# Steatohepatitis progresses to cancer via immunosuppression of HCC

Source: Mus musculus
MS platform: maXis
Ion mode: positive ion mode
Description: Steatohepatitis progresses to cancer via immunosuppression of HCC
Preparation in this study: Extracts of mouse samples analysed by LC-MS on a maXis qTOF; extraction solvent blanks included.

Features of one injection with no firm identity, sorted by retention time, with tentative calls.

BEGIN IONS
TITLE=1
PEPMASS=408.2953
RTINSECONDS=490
81.067 24
95.084 26 C7H11+
107.088 36
119.085 24 C9H11+
135.117 22 C10H15+
136.042 100 C4H10NO2S+
137.131 60 C10H17+
140.114 14
145.101 16 C11H13+
151.147 13 C11H19+
163.094 13
177.161 18
192.960 12
199.999 17
217.197 22
264.261 13
277.139 14
337.206 25
339.153 14
345.246 13
350.129 12
352.250 18
353.260 12
357.228 15
373.235 12
405.867 15
406.390 15
408.294 49 C24H42NO2S+ precursor
END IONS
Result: Ion C24H42NO2S+, likely [M+H]+ of C24H41NO2S; structure open. Class: Prenol lipids. A better scan would help confirm this. (p = 0.87).
Ranked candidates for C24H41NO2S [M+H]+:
COC(=O)C(N)CSCC=C(C)CCC=C(C)CCC=C(C)CCC=C(C)C: 26%
COC(=O)C(CS)NCC=C(C)CCC=C(C)CCC=C(C)CCC=C(C)C: 4%
COC(=O)C(N)CSC(C=C(C)CCC=C(C)C)CC=C(C)CCC=C(C)C: 3%
not listed: 67%

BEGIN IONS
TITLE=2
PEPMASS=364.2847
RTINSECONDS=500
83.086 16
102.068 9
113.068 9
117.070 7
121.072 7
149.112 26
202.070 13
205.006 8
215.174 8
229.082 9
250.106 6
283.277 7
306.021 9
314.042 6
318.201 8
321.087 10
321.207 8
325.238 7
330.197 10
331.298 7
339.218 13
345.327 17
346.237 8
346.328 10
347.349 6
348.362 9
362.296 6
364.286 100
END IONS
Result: Composition C20H39NNaO3+; not identified further. Another ion of the same compound would help confirm this.

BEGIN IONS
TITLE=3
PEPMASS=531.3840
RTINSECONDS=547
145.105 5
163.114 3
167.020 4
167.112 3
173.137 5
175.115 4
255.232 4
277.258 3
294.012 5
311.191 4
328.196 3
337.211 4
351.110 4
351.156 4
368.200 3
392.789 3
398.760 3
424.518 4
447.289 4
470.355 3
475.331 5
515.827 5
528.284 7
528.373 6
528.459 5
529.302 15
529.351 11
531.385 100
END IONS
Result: No formula scored well. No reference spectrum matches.

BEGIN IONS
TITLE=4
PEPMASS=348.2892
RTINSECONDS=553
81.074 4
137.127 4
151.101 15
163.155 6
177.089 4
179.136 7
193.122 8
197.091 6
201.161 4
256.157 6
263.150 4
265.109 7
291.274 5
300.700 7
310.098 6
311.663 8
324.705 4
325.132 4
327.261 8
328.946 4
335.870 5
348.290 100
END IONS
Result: Ion formula probably C20H39NNaO2+. Another ion of the same compound would help confirm this.

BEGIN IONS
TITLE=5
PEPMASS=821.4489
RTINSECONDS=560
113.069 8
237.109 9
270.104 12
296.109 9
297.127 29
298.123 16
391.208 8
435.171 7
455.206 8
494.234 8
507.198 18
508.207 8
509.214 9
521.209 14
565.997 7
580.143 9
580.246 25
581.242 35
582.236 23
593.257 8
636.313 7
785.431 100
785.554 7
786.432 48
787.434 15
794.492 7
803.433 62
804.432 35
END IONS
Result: Neutral losses: H2O to 803.433, 2 H2O to 785.431. No formula scored well. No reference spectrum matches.

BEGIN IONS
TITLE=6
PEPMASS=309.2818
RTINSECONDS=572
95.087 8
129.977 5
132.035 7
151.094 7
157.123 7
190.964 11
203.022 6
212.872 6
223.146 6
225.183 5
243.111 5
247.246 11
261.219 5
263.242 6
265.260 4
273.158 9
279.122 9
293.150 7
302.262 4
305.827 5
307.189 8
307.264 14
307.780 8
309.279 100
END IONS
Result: Ion formula probably C20H37O2+. A better scan would help confirm this.

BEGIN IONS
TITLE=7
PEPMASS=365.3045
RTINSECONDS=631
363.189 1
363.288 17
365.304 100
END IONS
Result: Ion formula probably C21H42NaO3+. Another ion of the same compound would help confirm this.

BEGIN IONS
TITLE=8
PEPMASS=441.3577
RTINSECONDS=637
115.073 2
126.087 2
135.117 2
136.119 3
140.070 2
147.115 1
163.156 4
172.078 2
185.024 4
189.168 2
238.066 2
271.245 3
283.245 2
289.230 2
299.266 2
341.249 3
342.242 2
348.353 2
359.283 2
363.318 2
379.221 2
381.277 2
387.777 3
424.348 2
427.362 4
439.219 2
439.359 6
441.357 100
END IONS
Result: Fragments with one fitting formula: 163.156 C6H19N4O+, 135.117 C10H15+. No formula scored well. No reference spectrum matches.
